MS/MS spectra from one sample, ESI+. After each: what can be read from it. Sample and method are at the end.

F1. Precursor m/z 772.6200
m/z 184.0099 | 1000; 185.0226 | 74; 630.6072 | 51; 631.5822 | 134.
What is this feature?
Tentative composition C44H87NO7P+. A better scan would help confirm this. Some main peaks are unassigned, so the spectrum may be mixed. tR 21.8 min.

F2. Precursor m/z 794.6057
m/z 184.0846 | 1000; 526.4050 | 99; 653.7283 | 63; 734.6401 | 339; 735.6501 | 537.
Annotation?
Tentative composition C46H85NO7P+. A better scan would help confirm this. tR 21.7 min.

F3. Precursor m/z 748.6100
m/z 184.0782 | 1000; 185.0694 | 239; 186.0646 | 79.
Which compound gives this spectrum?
Tentative composition C42H85NO7P+. The selected precursor is its M+2 isotope peak. tR 21.7 min.

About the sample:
Instrument: LTQ Velos ETD
Sample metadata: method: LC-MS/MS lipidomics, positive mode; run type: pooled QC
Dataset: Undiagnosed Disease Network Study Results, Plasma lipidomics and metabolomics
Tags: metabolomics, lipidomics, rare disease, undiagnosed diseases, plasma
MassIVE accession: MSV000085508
